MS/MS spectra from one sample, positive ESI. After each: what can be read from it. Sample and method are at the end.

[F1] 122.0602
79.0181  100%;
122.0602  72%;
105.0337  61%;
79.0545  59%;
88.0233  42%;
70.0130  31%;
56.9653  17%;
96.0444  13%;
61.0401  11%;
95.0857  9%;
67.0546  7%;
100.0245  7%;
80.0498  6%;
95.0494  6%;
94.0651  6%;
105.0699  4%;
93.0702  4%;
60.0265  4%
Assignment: Tentatively Benzamide, NC(=O)c1ccccc1 or a related isomer (C7H7NO, [M+H]+). Likely class: Benzene and substituted derivatives. (p = 0.66). Elutes at 1.1 min.
Annotated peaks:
  122.0602: precursor
  105.0337: C7H5O+ loss of NH3
  96.0444: C5H6NO+ loss of C2H2
  95.0494: C6H7O+ loss of HCN
  94.0651: C6H8N+ loss of CO
  80.0498: C5H6N+ loss of C2H2O
  79.0545: C6H7+ loss of HNCO
  79.0181: C5H3O+ loss of C2H5N
  67.0546: C5H7+ loss of C2HNO
Possible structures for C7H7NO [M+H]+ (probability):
  Benzamide, NC(=O)c1ccccc1 (0.45)
  not listed (0.55)

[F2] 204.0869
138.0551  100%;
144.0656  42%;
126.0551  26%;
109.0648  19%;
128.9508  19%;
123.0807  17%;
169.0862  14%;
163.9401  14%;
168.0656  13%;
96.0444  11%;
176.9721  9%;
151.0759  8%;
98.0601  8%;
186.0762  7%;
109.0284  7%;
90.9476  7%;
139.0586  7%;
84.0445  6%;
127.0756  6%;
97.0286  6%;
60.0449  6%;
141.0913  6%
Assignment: Tentatively N-acetylglucosamine, CC(=O)NC1C(O)OC(CO)C(O)C1O or a related isomer (C8H15NO6, [M+H-H2O]+). Likely class: Organooxygen compounds. (p = 0.70). Elutes at 1.8 min.
Annotated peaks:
  186.0762: C8H12NO4+ loss of H2O
  168.0656: C8H10NO3+ loss of 2 H2O
  144.0656: C6H10NO3+ loss of C2H4O2
  138.0551: C7H8NO2+ loss of CH6O3
  127.0756: C7H11O2+ loss of CH3NO3
  126.0551: C6H8NO2+ loss of C2H6O3
  109.0648: C7H9O+ loss of CH5NO4
  109.0284: C6H5O2+ loss of C2H9NO3
  98.0601: C5H8NO+ loss of C3H6O4
  97.0286: C5H5O2+ loss of C3H9NO3
  96.0444: C5H6NO+ loss of C3H8O4
  84.0445: C4H6NO+ loss of C4H8O4
  60.0449: C2H6NO+ loss of C6H8O4
Possible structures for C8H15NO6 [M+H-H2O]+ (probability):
  N-acetylglucosamine, CC(=O)NC1C(O)OC(CO)C(O)C1O (0.29)
  N-Acetyl-D-Mannosamine, CC(=O)NC(C=O)C(O)C(O)C(O)CO (0.05)
  not listed (0.66)

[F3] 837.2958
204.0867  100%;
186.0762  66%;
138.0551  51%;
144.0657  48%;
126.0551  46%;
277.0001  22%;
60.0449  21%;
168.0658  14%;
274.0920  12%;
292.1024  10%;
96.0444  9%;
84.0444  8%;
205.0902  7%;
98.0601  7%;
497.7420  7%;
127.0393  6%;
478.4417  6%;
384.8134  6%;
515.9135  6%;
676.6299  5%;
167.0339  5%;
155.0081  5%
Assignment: Tentatively beta-GalpNAc-(1->4)-[alpha-Neup5Ac-(2->3)]-Galp-(1->4)-Glcp, CC(=O)NC1C(OC2C(CO)OC(OC3C(CO)OC(O)C(O)C3O)C(O)C2OC2(C(=O)O)CC(O)C(NC(C)=O)C(C(O)C(O)CO)O2)OC(CO)C(O)C1O or a related isomer (C31H52N2O24, [M+H]+). Likely class: Organooxygen compounds. (p = 0.52). Elutes at 0.3 min.
Annotated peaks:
  292.1024: C11H18NO8+
  274.0920: C11H16NO7+
  204.0867: C8H14NO5+
  186.0762: C8H12NO4+
  168.0658: C8H10NO3+
  167.0339: C8H7O4+
  155.0081: C5H3N2O4+
  144.0657: C6H10NO3+
  138.0551: C7H8NO2+
  127.0393: C6H7O3+
  126.0551: C6H8NO2+
  98.0601: C5H8NO+
  96.0444: C5H6NO+
  84.0444: C4H6NO+
  60.0449: C2H6NO+

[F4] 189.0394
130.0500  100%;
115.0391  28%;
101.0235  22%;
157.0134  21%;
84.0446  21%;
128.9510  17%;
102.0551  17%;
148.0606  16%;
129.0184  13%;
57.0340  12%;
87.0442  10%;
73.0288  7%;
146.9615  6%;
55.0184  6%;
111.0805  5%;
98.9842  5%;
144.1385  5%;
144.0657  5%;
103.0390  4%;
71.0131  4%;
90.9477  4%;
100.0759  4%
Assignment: Best ion formula, uncertain: C7H9O6+. Much of the strong signal is not assigned to this ion. Elutes at 0.4 min.

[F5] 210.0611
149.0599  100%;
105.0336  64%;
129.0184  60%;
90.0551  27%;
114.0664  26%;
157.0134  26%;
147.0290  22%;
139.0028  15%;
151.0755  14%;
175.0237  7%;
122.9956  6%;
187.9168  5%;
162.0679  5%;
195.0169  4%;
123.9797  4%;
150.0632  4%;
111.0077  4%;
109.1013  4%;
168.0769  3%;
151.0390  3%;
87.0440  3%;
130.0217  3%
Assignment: Ion formula C6H12NO7+; adduct and structure open. Elutes at 0.8 min.

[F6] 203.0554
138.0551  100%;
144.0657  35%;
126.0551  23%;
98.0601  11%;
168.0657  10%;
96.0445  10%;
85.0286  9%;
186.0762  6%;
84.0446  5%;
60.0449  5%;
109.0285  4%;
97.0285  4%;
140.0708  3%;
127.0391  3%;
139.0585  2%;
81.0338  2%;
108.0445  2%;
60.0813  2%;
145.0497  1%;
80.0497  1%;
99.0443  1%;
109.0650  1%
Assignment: Low-mass fragments fit 168.0657 C8H10NO3+, 138.0551 C7H8NO2+, 126.0551 C6H8NO2+, 98.0601 C5H8NO+, 96.0445 C5H6NO+, 85.0286 C4H5O2+, 84.0446 C4H6NO+, 60.0449 C2H6NO+. Elutes at 0.4 min.

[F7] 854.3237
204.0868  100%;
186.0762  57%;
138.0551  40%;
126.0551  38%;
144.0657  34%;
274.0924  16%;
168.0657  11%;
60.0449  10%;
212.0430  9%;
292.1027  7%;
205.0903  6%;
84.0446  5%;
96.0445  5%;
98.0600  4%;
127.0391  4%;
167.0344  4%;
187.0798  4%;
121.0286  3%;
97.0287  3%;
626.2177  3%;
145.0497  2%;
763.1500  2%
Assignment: Best ion formula, uncertain: C31H56N3O24+. Another ion of the same compound would help confirm this. (p = 0.54). Elutes at 0.3 min.
Annotated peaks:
  292.1027: C11H18NO8+
  274.0924: C11H16NO7+
  204.0868: C8H14NO5+
  186.0762: C8H12NO4+
  168.0657: C8H10NO3+
  167.0344: C8H7O4+
  144.0657: C6H10NO3+
  138.0551: C7H8NO2+
  127.0391: C6H7O3+
  126.0551: C6H8NO2+
  98.0600: C5H8NO+
  96.0445: C5H6NO+
  84.0446: C4H6NO+
  60.0449: C2H6NO+

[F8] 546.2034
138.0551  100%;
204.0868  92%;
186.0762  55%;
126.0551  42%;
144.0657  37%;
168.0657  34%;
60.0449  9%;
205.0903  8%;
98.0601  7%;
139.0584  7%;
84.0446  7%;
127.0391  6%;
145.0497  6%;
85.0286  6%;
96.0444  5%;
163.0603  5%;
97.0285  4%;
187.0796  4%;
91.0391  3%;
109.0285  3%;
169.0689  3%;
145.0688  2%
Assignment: Tentatively beta-Galp-(1->4)-Glcp-(1->3)-GalpNAc, CC(=O)NC1C(O)OC(CO)C(O)C1OC1OC(CO)C(OC2OC(CO)C(O)C(O)C2O)C(O)C1O or a related isomer (C20H35NO16, [M+H]+). Likely class: Organooxygen compounds. (p = 0.51). Elutes at 0.3 min.
Annotated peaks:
  204.0868: C8H14NO5+
  186.0762: C8H12NO4+
  168.0657: C8H10NO3+
  163.0603: C6H11O5+
  145.0497: C6H9O4+
  144.0657: C6H10NO3+
  138.0551: C7H8NO2+
  127.0391: C6H7O3+
  126.0551: C6H8NO2+
  98.0601: C5H8NO+
  97.0285: C5H5O2+
  96.0444: C5H6NO+
  85.0286: C4H5O2+
  84.0446: C4H6NO+
  60.0449: C2H6NO+

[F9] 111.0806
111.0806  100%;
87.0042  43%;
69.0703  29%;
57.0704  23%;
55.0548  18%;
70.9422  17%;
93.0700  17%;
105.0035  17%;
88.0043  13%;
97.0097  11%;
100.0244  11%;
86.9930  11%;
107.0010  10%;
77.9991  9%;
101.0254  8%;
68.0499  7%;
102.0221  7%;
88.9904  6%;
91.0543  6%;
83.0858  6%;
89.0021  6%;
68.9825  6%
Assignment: Ion formula C7H11O+; adduct and structure open. Elutes at 1.4 min.

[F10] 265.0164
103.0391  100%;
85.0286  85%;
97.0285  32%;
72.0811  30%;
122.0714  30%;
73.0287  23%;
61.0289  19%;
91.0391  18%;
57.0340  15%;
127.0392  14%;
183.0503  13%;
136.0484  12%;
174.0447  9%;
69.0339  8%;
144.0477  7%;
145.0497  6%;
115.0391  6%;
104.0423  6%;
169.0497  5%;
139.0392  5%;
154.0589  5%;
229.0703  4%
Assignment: Reads as inorganic or metal-containing ion. A better scan would help confirm this. (p = 0.77). Elutes at 0.2 min.

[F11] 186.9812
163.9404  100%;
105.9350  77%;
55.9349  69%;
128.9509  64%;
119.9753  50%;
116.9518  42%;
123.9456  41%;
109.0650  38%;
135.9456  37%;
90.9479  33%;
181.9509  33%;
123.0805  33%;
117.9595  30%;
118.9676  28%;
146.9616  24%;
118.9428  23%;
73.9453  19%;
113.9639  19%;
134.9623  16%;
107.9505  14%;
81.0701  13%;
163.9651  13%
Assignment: Reads as inorganic or metal-containing ion. (p = 0.80). Elutes at 2.1 min.

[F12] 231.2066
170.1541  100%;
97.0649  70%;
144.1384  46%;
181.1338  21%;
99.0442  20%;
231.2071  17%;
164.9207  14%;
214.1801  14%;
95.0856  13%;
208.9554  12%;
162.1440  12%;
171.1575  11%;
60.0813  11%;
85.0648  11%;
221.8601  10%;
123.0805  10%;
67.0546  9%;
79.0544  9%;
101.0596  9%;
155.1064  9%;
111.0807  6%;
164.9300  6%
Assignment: Best ion formula, uncertain: C12H27N2O2+. (p = 0.57). Elutes at 2.8 min.
Annotated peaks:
  231.2071: precursor
  214.1801: C12H24NO2+ loss of NH3
  170.1541: C10H20NO+ loss of C2H7NO
  144.1384: C8H18NO+ loss of C4H9NO
  123.0805: C8H11O+ loss of C4H16N2O
  111.0807: C7H11O+ loss of C5H16N2O
  101.0596: C5H9O2+ loss of C7H18N2
  99.0442: C5H7O2+ loss of C7H20N2
  97.0649: C6H9O+ loss of C6H18N2O
  95.0856: C7H11+ loss of C5H16N2O2
  85.0648: C5H9O+ loss of C7H18N2O
  79.0544: C6H7+ loss of C6H20N2O2
  67.0546: C5H7+ loss of C7H20N2O2
  60.0813: C3H10N+ loss of C9H17NO2

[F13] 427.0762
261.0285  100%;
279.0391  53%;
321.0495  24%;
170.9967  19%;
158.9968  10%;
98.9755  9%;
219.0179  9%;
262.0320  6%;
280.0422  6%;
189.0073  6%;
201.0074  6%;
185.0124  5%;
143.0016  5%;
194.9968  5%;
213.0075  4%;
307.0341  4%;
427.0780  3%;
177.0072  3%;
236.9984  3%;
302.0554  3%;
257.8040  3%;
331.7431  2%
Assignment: Candidate ion formulas, none certain: C19H20N2NaO4S2+ (97% of fragment height). Elutes at 0.4 min.

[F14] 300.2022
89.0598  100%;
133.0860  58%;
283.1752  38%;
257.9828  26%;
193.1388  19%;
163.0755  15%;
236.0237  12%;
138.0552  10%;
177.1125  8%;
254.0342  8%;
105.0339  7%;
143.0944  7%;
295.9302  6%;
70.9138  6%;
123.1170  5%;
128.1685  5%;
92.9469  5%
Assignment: [M+NH4]+ of C12H26O7, probably Hexaethylene glycol, OCCOCCOCCOCCOCCOCCO. Likely class: Organooxygen compounds. (p = 0.88). Elutes at 1.3 min.
Annotated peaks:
  283.1752: C12H27O7+ loss of NH3
  163.0755: C10H11O2+ loss of C2H19NO5
  133.0860: C6H13O3+ from *CCOCCOCCO
  123.1170: C9H15+ loss of C3H15NO7
  105.0339: C7H5O+ loss of C5H25NO6
  89.0598: C4H9O2+ from *CCOCCO
Possible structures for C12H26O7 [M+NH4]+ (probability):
  Hexaethylene glycol, OCCOCCOCCOCCOCCOCCO (0.88)
  not listed (0.12)

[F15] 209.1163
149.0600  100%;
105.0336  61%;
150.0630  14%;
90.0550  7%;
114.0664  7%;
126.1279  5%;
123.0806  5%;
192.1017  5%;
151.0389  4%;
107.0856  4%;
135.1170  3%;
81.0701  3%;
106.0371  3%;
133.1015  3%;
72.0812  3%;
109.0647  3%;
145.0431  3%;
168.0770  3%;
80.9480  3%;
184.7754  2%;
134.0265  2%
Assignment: Low-mass fragments fit 114.0664 C4H8N3O+. Elutes at 2.9 min.

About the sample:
Organism: Mus musculus
Acquired on: Q Exactive
Study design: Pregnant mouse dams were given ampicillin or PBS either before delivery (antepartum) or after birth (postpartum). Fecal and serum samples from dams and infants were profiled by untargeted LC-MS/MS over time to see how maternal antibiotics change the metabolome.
Sample: method: C18 positive mode DDA Q Exactive
Project: Maternal Infant Mouse Antibiotics
Repository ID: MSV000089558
